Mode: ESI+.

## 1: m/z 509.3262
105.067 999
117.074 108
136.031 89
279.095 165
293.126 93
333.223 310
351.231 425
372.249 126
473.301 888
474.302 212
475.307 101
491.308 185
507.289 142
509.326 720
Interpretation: Mass differences fit 2 H2O to 473.301. Retention 23.0 min.

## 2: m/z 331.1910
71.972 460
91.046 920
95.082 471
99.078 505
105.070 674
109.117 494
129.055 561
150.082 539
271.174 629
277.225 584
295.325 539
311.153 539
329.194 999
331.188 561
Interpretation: Best ion formula, uncertain: C20H27O4+. Much of the strong signal is not assigned to this ion. Retention 22.5 min.

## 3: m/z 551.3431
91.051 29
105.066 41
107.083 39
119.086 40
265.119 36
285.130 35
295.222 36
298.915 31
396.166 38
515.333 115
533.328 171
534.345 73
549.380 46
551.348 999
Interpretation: Mass differences fit H2O to 533.328. Retention 22.6 min.

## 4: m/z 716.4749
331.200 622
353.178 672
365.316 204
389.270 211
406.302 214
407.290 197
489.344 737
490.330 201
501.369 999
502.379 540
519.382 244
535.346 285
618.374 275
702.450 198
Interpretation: Ranked ion formulas (unconfirmed): C41H66NO9+ 0.14. Retention 22.7 min.

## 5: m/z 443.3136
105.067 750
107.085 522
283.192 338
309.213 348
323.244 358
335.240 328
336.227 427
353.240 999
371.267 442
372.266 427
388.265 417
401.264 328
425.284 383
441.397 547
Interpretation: Mass differences fit C3H6 to 401.264. Retention 21.9 min.

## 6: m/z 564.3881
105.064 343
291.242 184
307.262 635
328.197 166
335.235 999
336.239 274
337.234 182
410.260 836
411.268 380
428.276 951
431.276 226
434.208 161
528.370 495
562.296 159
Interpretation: Small ions: 105.064 C3H9N2O2+. Retention 23.0 min.

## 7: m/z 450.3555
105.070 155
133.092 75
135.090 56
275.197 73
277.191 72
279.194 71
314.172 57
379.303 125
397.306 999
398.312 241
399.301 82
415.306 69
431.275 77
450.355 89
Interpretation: Ranked ion formulas (unconfirmed): C27H48NO4+ 0.49. Retention 22.4 min.

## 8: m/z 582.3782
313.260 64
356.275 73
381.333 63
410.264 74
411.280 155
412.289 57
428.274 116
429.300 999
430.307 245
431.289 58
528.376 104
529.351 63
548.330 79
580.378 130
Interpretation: Ranked ion formulas (unconfirmed): C28H57NO9P+ 0.16. Retention 22.1 min.

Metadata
Organism or sample type: Bacteria (unidentified marine isolate)
Mass spectrometer: micrOTOF-Q II
Extract: ethyl acetate
Medium: A1 liquid medium
Method: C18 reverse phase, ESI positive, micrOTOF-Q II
Insecticidal activity class: C
Material: bacterial culture extract
Data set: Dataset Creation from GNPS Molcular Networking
